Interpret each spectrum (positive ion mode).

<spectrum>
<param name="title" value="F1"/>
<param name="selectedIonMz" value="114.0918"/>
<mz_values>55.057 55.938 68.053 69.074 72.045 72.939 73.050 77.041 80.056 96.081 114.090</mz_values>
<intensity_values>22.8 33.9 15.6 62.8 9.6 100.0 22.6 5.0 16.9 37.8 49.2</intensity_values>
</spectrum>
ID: Ion formula probably C6H12NO+. The call may need more than this one scan. Some main peaks are unassigned, so the spectrum may be mixed. Retention 0.2 min.

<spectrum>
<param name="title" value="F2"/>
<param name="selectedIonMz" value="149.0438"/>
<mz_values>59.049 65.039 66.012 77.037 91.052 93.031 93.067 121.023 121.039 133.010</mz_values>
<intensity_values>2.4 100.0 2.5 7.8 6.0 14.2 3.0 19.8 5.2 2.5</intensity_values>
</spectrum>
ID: Tentative formulas, best first: C5H9O5+, score 0.34. Low-mass fragments fit 65.039 C5H5+. Retention 0.1 min.

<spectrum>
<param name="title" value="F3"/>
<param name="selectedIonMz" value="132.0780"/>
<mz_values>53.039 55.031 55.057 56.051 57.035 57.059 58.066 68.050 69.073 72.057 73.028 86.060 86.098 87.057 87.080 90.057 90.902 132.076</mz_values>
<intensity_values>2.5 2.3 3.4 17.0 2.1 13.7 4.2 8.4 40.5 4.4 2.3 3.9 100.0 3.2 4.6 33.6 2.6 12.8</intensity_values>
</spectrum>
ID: Low-mass fragments fit 90.057 C3H8NO2+, 68.050 C4H6N+. Retention 0.8 min.

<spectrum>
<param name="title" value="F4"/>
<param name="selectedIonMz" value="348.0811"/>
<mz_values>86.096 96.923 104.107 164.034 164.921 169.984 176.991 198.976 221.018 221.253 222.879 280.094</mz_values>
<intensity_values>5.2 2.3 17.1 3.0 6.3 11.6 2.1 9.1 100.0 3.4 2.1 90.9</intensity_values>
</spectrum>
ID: Low-mass fragments fit 104.107 C5H14NO+, 86.096 C5H12N+. Often a marker: 104.107 (choline); isomers are possible. Retention 0.6 min.

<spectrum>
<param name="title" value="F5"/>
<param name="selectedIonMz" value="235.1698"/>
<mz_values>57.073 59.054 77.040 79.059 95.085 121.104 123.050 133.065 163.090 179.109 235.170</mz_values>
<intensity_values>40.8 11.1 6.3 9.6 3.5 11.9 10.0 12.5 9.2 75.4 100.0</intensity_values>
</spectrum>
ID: Mass differences fit C4H8 to 179.109. Low-mass fragments fit 77.040 C6H5+. Retention 0.1 min.

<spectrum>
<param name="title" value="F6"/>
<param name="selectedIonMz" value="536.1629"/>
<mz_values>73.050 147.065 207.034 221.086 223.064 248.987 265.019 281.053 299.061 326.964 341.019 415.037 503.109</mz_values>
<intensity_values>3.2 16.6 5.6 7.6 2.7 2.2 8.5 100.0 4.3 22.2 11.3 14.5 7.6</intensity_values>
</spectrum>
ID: Reads as siloxane background ion. Retention 0.2 min.

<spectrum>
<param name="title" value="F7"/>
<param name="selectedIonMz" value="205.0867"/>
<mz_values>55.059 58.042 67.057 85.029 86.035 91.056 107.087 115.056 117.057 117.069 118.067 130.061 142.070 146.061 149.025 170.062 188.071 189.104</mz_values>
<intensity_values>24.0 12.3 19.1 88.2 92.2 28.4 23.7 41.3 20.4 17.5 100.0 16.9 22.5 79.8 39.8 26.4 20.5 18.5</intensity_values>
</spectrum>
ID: Mass differences fit C4H8 to 149.025. Low-mass fragments fit 115.056 C9H7+, 107.087 C8H11+, 91.056 C7H7+, 85.029 C4H5O2+. Often a marker: 91.056 (benzyl or tropylium); isomers are possible. Retention 0.9 min.

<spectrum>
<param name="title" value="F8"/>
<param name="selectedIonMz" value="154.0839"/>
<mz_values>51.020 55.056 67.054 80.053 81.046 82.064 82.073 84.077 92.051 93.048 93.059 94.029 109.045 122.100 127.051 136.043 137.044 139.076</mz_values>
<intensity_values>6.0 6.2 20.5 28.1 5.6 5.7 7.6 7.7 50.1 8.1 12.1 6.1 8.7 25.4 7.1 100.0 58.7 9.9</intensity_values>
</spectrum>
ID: Not annotated. Retention 1.0 min.

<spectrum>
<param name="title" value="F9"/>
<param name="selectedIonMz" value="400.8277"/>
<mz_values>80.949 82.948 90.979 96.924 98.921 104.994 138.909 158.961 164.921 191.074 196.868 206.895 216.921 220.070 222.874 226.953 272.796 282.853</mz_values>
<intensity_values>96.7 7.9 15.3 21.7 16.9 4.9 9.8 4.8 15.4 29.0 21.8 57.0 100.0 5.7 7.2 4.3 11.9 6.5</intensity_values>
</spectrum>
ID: Reads as inorganic or metal-containing ion. Retention 0.6 min.

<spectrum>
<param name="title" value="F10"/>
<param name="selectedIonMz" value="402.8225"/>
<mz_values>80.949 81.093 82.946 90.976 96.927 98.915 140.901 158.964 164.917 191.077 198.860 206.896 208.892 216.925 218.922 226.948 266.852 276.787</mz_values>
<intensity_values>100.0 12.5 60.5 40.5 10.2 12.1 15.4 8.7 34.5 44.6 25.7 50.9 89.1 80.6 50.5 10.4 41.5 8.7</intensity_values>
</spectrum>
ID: Reads as inorganic or metal-containing ion. Retention 0.6 min.

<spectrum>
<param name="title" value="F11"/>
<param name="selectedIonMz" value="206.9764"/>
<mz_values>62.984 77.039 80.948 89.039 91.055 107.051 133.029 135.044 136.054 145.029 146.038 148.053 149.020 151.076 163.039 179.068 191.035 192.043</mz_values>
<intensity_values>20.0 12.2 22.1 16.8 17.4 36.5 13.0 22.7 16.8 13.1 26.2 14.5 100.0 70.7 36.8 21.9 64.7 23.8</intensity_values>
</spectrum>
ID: No annotation. Retention 1.1 min.

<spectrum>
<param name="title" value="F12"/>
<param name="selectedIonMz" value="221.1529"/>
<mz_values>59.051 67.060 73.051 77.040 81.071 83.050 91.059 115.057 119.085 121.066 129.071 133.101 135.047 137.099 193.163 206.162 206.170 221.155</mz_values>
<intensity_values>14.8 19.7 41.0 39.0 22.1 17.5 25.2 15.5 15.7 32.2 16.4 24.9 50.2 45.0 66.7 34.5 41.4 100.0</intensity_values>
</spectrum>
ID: Ion formula C14H21O2+; adduct and structure open. Some main peaks are unassigned, so the spectrum may be mixed. Retention 0.2 min.

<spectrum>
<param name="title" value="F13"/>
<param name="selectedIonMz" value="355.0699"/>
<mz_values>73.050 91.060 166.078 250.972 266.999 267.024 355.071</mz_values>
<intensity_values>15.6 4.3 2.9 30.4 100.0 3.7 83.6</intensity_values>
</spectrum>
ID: Reads as siloxane background ion. Retention 0.1 min.

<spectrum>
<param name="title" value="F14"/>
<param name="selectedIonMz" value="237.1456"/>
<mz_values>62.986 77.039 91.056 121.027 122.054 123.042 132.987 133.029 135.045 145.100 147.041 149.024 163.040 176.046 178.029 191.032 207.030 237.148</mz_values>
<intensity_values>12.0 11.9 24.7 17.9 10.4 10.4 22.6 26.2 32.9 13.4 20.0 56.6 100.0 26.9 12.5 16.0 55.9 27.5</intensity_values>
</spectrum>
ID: Ion formula probably C14H21O3+. The call may need more than this one scan. Some main peaks are unassigned, so the spectrum may be mixed. Retention 1.0 min.

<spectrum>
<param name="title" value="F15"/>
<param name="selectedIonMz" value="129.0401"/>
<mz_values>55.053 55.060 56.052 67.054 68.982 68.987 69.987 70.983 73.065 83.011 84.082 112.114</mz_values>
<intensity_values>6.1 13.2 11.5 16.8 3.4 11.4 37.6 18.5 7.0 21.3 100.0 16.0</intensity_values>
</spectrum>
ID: Low-mass fragments fit 55.053 C4H7+. Retention 0.6 min.

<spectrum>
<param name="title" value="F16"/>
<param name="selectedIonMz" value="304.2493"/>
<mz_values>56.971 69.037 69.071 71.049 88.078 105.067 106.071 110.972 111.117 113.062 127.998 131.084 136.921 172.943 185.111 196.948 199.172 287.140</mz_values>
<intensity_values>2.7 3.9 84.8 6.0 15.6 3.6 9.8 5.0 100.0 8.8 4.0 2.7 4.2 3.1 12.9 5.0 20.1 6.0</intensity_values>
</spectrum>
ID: Tentative formulas, best first: C16H34NO4+, score 0.30. Low-mass fragments fit 111.117 C8H15+, 69.071 C5H9+. Retention 0.4 min.

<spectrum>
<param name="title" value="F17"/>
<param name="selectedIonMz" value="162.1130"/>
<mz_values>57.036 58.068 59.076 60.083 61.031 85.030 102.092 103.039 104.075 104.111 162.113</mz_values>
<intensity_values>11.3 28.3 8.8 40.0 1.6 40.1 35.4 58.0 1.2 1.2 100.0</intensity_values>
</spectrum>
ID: Ion formula C7H16NO3+; adduct and structure open. Likely class: Organonitrogen compounds. A better scan would help confirm this. Retention 0.6 min.
Assigned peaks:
  85.030 C4H5O2+ (loss of C3H11NO)
  102.092 C5H12NO+ (loss of C2H4O2)
  103.039 C4H7O3+ (loss of C3H9N)
  162.113 precursor

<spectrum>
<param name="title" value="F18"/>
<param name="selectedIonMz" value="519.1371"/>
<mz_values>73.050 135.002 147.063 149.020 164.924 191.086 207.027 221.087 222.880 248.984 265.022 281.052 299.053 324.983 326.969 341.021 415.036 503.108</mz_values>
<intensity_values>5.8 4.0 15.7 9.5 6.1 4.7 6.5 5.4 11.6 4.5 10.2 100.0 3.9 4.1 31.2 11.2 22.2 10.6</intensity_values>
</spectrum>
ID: Reads as siloxane background ion. Retention 0.9 min.

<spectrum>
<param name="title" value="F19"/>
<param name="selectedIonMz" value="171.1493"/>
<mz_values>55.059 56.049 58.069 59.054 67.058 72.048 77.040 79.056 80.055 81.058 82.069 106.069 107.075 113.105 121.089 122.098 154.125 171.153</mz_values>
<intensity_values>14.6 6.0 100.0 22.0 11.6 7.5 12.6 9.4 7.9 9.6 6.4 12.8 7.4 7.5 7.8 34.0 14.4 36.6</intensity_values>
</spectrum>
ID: Ion formula C9H19N2O+; adduct and structure open. A better scan would help confirm this. Some main peaks are unassigned, so the spectrum may be mixed. Retention 1.0 min.

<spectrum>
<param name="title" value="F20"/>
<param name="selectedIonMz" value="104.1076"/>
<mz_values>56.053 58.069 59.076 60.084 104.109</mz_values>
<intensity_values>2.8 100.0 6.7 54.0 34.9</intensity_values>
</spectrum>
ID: Ion formula probably C5H14NO+. Possibly formed in the source. Some main peaks are unassigned, so the spectrum may be mixed. Retention 0.7 min.

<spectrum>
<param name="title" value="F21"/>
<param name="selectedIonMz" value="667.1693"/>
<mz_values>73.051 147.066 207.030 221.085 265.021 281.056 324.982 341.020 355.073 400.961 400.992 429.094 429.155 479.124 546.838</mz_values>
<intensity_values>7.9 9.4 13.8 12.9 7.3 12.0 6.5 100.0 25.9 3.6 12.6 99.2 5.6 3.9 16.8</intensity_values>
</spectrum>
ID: Reads as siloxane background ion. Retention 0.5 min.

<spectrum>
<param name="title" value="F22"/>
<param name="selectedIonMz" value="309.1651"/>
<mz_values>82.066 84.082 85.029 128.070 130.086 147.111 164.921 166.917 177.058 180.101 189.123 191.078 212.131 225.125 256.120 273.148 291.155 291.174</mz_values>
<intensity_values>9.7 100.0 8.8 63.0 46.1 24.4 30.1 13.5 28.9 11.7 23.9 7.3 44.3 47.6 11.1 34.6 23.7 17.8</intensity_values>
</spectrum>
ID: [M+H]+ of C12H24N2O7; best candidate, uncertain: fructosyl-lysine, NC(CCCCNCC(=O)C(O)C(O)C(O)CO)C(=O)O. Likely class: Carboxylic acids and derivatives. Retention 0.6 min.
Ranked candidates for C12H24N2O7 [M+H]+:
  64% fructosyl-lysine, NC(CCCCNCC(=O)C(O)C(O)C(O)CO)C(=O)O
  36% something else
Assigned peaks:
  82.066 C5H8N+
  84.082 C5H10N+
  85.029 C4H5O2+
  130.086 C6H12NO2+
  189.123 C8H17N2O3+
  212.131 C11H18NO3+ (loss of CH7NO4)
  225.125 C11H17N2O3+ (loss of CH8O4)
  256.120 C12H18NO5+ (loss of 2 H2O + NH3)
  273.148 C12H21N2O5+ (loss of 2 H2O)
  291.155 C12H23N2O6+ (loss of H2O)

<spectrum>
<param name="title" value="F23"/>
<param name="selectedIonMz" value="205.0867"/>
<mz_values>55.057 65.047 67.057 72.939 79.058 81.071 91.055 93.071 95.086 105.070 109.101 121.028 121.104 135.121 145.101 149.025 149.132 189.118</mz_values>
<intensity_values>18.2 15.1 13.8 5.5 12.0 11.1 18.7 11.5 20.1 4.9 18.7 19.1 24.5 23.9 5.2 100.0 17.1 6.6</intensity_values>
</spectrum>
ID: [M+H-H2O]+ of C12H14O4; best candidate, uncertain: Monobutyl phthalate, CCCCOC(=O)c1ccccc1C(=O)O. Retention 0.1 min.

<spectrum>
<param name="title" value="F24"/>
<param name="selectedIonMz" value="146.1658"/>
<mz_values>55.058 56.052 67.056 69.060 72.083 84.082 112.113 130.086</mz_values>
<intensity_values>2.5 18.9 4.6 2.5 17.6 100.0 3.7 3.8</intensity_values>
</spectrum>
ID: Ion formula probably C7H20N3+. A better scan would help confirm this. Some main peaks are unassigned, so the spectrum may be mixed. Retention 0.6 min.

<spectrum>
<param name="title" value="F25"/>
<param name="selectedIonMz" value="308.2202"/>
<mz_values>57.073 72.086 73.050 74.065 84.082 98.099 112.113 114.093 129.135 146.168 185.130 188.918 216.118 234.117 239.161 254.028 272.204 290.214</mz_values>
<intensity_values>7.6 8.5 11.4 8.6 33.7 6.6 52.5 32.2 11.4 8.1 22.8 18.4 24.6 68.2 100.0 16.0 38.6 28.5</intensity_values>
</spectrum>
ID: Low-mass fragments fit 112.113 C7H14N+, 84.082 C5H10N+. Often a marker: 84.082 (lysine or pipecolate immonium); isomers are possible. Retention 0.5 min.

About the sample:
Organism: Homo sapiens
Mass spectrometer: Q-Tof Premier
Study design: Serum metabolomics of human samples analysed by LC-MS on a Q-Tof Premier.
This injection: material: serum; method: Q-Tof Premier
Study: serum metabolomics
